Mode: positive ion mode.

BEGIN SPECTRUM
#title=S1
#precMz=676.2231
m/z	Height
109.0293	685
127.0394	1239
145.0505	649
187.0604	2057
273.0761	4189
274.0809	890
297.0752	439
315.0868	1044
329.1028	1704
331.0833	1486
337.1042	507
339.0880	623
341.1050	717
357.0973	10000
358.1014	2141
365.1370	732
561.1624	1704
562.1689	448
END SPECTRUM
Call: Fragments with one fitting formula: 127.0394 C6H7O3+, 109.0293 C6H5O2+. Candidate ion formulas, none certain: C30H39NNaO15+ (97% of fragment height). RT 3.1 min.

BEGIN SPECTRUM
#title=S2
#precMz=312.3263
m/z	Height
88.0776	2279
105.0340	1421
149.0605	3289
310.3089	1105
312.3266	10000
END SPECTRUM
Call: The ion is C20H42NO+. A better scan would help confirm this. RT 9.4 min.

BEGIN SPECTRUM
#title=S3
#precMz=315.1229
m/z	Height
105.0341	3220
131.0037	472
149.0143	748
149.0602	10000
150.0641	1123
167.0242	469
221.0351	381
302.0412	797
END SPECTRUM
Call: [M+H]+ of C18H18O5; best candidate, uncertain: Diethylene glycol dibenzoate, O=C(OCCOCCOC(=O)c1ccccc1)c1ccccc1. RT 5.2 min.
Ranked candidates for C18H18O5 [M+H]+: 0.69 Diethylene glycol dibenzoate, O=C(OCCOCCOC(=O)c1ccccc1)c1ccccc1 | 0.31 something else
Assigned peaks: 149.0602: C9H9O2+ | 105.0341: C7H5O+

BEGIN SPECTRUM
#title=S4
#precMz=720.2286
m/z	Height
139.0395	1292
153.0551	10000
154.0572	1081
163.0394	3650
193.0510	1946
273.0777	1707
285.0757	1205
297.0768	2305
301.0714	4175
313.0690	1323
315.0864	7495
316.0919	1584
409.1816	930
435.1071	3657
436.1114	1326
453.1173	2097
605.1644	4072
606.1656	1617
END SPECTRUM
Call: Tentative composition C37H38NO14+. RT 3.1 min.
Assigned peaks: 435.1071: C24H19O8+ | 409.1816: C28H25O3+ | 315.0864: C17H15O6+ | 301.0714: C16H13O6+ | 297.0768: C17H13O5+ | 285.0757: C16H13O5+ | 273.0777: C15H13O5+ | 193.0510: C10H9O4+ | 163.0394: C9H7O3+ | 153.0551: C8H9O3+ | 139.0395: C7H7O3+

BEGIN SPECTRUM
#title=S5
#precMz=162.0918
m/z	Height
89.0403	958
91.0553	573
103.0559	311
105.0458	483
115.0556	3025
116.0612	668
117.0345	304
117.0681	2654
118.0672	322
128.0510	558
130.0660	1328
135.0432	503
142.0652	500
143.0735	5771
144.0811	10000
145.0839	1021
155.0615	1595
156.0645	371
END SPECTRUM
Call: [M+H]+ of C10H11NO, probably Indole-3-ethanol, OCCc1c[nH]c2ccccc12. Class: Indoles and derivatives. RT 3.9 min.
Ranked candidates for C10H11NO [M+H]+: 0.76 Indole-3-ethanol, OCCc1c[nH]c2ccccc12 | 0.24 something else
Assigned peaks: 144.0811: C10H10N+ (loss of H2O) | 143.0735: C10H9N+• | 130.0660: C9H8N+ indolylmethyl (quinolinium) | 115.0556: C9H7+ (loss of CH5NO) | 91.0553: C7H7+ (loss of C3H5NO)

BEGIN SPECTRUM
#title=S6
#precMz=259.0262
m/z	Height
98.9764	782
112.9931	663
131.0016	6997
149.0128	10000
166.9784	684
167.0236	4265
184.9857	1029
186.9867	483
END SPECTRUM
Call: Reads as metal adduct ion. RT 6.9 min.

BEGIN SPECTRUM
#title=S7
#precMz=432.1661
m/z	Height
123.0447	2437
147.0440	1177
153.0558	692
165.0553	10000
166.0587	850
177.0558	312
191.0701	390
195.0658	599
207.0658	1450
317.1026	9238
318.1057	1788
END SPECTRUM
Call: Tentative composition C22H26NO8+. RT 3.1 min.
Assigned peaks: 317.1026: C17H17O6+ | 207.0658: C11H11O4+ | 195.0658: C10H11O4+ | 165.0553: C9H9O3+ | 153.0558: C8H9O3+ | 147.0440: C9H7O2+ | 123.0447: C7H7O2+

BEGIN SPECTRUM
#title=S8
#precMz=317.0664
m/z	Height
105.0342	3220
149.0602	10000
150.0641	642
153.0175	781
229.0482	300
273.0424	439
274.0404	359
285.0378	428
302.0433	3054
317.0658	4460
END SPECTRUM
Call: The ion is C16H13O7+. Class: Flavonoids. A better scan would help confirm this. RT 5.1 min.
Assigned peaks: 317.0658: C16H13O7+ precursor | 302.0433: C15H10O7+• | 149.0602: C9H9O2+ | 105.0342: C7H5O+

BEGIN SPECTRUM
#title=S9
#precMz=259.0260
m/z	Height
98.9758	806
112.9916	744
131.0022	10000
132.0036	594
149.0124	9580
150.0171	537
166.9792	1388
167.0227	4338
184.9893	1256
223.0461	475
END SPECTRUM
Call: Reads as metal adduct ion. RT 7.4 min.

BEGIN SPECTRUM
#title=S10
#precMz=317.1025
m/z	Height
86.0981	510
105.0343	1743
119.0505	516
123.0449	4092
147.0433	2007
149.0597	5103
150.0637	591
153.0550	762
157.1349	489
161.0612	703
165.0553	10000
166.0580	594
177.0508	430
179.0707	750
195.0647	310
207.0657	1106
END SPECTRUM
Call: C17H17O6+; most likely C17H16O6 as [M+H]+. No structure assigned. RT 3.4 min.
Assigned peaks: 207.0657: C11H11O4+ | 179.0707: C10H11O3+ | 165.0553: C9H9O3+ | 153.0550: C8H9O3+ | 149.0597: C9H9O2+ | 123.0449: C7H7O2+ | 119.0505: C8H7O+ | 105.0343: C7H5O+

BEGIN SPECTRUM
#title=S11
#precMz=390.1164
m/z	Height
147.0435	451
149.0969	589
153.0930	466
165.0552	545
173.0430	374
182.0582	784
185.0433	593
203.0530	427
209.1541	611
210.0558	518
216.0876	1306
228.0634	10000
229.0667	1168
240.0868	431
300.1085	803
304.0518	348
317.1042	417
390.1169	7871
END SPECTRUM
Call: C17H21NNaO8+; most likely C17H21NO8 as [M+Na]+. No structure assigned. Class: Indoles and derivatives. RT 3.2 min.
Ranked candidates for C17H21NO8 [M+Na]+: 0.15 O=C(O)C(Cc1c[nH]c2ccccc12)OC1OC(CO)C(O)C(O)C1O (in silico) | 0.85 something else
Assigned peaks: 390.1169: C17H21NNaO8+ precursor | 317.1042: C17H17O6+ (loss of H4NNaO2) | 300.1085: C13H18NO7+ (loss of C4H3NaO) | 240.0868: C11H14NO5+ | 228.0634: C11H11NNaO3+ | 216.0876: C9H14NO5+ | 210.0558: C13H8NO2+ | 203.0530: C6H12NaO6+ | 185.0433: C6H10NaO5+ | 182.0582: C10H9NNaO+ | 165.0552: C9H9O3+ | 149.0969: C10H13O+

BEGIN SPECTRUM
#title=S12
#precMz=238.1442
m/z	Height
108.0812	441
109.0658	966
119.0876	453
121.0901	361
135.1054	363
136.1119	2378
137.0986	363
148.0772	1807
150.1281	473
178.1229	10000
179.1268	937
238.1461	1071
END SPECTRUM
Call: C13H20NO3+; most likely C13H19NO3 as [M+H]+. No structure assigned. RT 5.4 min.
Assigned peaks: 238.1461: C13H20NO3+ precursor | 178.1229: C11H16NO+ (loss of C2H4O2) | 150.1281: C10H16N+ (loss of C3H4O3) | 136.1119: C9H14N+ | 109.0658: C7H9O+ | 108.0812: C7H10N+

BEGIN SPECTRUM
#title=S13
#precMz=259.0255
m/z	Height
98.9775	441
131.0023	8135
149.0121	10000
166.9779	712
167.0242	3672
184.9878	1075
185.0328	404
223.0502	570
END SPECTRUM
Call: Reads as metal adduct ion. RT 6.9 min.

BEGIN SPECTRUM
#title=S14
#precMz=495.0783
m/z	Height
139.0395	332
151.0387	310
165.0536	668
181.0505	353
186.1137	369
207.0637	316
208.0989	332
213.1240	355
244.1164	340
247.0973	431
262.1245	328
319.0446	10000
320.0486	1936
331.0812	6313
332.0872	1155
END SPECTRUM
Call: Tentatively Myricetin 3-glucuronide, O=C(O)C1OC(Oc2c(-c3cc(O)c(O)c(O)c3)oc3cc(O)cc(O)c3c2=O)C(O)C(O)C1O or a related isomer (C21H18O14, [M+H]+). Class: Flavonoids. RT 3.6 min.
Ranked candidates for C21H18O14 [M+H]+: 0.13 Myricetin 3-glucuronide, O=C(O)C1OC(Oc2c(-c3cc(O)c(O)c(O)c3)oc3cc(O)cc(O)c3c2=O)C(O)C(O)C1O | 0.87 something else
Assigned peaks: 331.0812: C17H15O7+ | 319.0446: C15H11O8+ | 247.0973: C14H15O4+

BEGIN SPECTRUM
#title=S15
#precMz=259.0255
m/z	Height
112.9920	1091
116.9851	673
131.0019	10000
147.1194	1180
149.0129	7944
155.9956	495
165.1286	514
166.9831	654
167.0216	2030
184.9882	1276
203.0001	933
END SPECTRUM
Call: Reads as metal adduct ion. RT 6.2 min.

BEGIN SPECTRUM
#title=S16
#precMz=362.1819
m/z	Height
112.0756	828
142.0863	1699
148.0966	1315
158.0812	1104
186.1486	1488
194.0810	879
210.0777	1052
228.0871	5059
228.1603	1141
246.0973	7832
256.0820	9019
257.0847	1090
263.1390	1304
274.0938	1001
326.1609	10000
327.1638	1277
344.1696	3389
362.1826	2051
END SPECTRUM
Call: C16H28NO8+; most likely C16H27NO8 as [M+H]+. No structure assigned. RT 3.5 min.
Assigned peaks: 362.1826: C16H28NO8+ precursor | 326.1609: C16H24NO6+ (loss of 2 H2O) | 274.0938: C11H16NO7+ (loss of C5H12O) | 246.0973: C10H16NO6+ | 228.1603: C12H22NO3+ | 228.0871: C10H14NO5+ | 194.0810: C10H12NO3+ | 186.1486: C10H20NO2+ | 158.0812: C7H12NO3+ | 148.0966: C6H14NO3+ | 142.0863: C7H12NO2+ | 112.0756: C6H10NO+

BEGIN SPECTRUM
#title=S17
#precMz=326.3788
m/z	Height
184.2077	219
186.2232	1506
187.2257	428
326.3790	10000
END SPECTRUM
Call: Tentatively Didecyl-dimethylammonium, CCCCCCCCCC[N+](C)(C)CCCCCCCCCC or a related isomer (C22H48N, [M]+). A better scan would help confirm this. RT 8.0 min.
Ranked candidates for C22H48N [M]+: 0.67 Didecyl-dimethylammonium, CCCCCCCCCC[N+](C)(C)CCCCCCCCCC | 0.33 something else
Assigned peaks: 326.3790: C22H48N+ precursor | 186.2232: C12H28N+

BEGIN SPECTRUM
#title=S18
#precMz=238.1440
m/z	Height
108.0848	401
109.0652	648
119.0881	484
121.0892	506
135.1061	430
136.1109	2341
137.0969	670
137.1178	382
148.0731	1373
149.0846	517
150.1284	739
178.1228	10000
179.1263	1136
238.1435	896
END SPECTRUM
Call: C13H20NO3+; most likely C13H19NO3 as [M+H]+. No structure assigned. RT 5.4 min.
Assigned peaks: 238.1435: C13H20NO3+ precursor | 178.1228: C11H16NO+ (loss of C2H4O2) | 150.1284: C10H16N+ (loss of C3H4O3) | 137.0969: C9H13O+ | 109.0652: C7H9O+

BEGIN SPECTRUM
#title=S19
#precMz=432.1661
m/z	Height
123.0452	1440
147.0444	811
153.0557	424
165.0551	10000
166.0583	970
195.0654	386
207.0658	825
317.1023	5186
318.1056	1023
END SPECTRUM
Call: Tentative composition C22H26NO8+. RT 3.3 min.
Assigned peaks: 317.1023: C17H17O6+ | 207.0658: C11H11O4+ | 165.0551: C9H9O3+ | 153.0557: C8H9O3+ | 147.0444: C9H7O2+ | 123.0452: C7H7O2+

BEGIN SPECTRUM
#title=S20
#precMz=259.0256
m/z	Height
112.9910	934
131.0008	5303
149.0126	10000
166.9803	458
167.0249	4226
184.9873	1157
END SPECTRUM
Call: Reads as metal adduct ion. RT 8.0 min.

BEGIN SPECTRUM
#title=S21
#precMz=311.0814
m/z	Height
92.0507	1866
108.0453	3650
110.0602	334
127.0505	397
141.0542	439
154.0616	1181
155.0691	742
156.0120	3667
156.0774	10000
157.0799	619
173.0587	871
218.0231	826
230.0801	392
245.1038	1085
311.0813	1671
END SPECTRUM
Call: [M+H]+ of C12H14N4O4S, probably Sulfadimethoxine, COc1cc(NS(=O)(=O)c2ccc(N)cc2)nc(OC)n1. Class: Benzene and substituted derivatives. RT 4.4 min.
Ranked candidates for C12H14N4O4S [M+H]+: 0.79 Sulfadimethoxine, COc1cc(NS(=O)(=O)c2ccc(N)cc2)nc(OC)n1 | 0.09 sulphamoprine, COc1cc(OC)nc(NS(=O)(=O)c2ccc(N)cc2)n1 | 0.05 Sulfadoxine, COc1ncnc(NS(=O)(=O)c2ccc(N)cc2)c1OC | 0.07 something else
Assigned peaks: 311.0813: C12H15N4O4S+ precursor | 245.1038: C12H13N4O2+ (loss of H2O2S) | 218.0231: C6H8N3O4S+ from *S(=O)(=O)Nc1cc(OC)nc(OC)n1 | 156.0774: C6H10N3O2+ from *Nc1cc(OC)nc(OC)n1 | 156.0120: C6H6NO2S+ from *S(=O)(=O)c1ccc(N)cc1 | 154.0616: C6H8N3O2+ from *Nc1cc(OC)nc(OC)n1 | 141.0542: C7H9O3+ | 108.0453: C6H6NO+ | 92.0507: C6H6N+ from *c1ccc(N)cc1

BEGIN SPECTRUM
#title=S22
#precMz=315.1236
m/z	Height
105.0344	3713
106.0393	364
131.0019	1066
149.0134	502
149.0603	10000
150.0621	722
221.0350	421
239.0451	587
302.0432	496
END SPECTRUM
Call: [M+H]+ of C18H18O5; best candidate, uncertain: Diethylene glycol dibenzoate, O=C(OCCOCCOC(=O)c1ccccc1)c1ccccc1. RT 5.3 min.
Ranked candidates for C18H18O5 [M+H]+: 0.69 Diethylene glycol dibenzoate, O=C(OCCOCCOC(=O)c1ccccc1)c1ccccc1 | 0.31 something else
Assigned peaks: 149.0603: C9H9O2+ | 105.0344: C7H5O+

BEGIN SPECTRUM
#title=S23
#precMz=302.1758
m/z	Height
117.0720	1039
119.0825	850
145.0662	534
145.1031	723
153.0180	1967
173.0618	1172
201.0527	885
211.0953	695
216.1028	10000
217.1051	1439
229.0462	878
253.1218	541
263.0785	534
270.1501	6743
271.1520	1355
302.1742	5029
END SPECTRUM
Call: Mass differences fit CH4O to 270.1501. Candidate ion formulas, none certain: C18H24NO3+ (31% of fragment height). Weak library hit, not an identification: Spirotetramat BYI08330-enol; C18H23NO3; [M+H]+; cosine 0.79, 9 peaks. RT 4.9 min.

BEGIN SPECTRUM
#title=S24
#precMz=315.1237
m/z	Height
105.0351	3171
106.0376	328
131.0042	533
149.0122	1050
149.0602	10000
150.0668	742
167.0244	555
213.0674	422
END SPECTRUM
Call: [M+H]+ of C18H18O5; best candidate, uncertain: Diethylene glycol dibenzoate, O=C(OCCOCCOC(=O)c1ccccc1)c1ccccc1. RT 5.6 min.
Ranked candidates for C18H18O5 [M+H]+: 0.69 Diethylene glycol dibenzoate, O=C(OCCOCCOC(=O)c1ccccc1)c1ccccc1 | 0.31 something else
Assigned peaks: 149.0602: C9H9O2+

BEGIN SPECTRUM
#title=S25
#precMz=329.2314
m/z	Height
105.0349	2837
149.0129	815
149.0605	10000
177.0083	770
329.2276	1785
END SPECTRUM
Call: Tentative composition C18H33O5+. A better scan would help confirm this. RT 6.0 min.
Assigned peaks: 149.0605: C9H9O2+

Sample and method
Source given for the study: food fermentation metagenome
MS platform: maXis
Preparation in this study: Ethanol extraction of fermented liquids; C18 reversed-phase UHPLC, Bruker maXis Impact, positive polarity LC-MS/MS.
Food ontology: cabernet sauvignon, red
Setting: beverage
Extract: ethanol
Method: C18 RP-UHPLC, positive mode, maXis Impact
Material: Wine_table_red
Study: GFOP - Food - Plate3 fermentedLQ
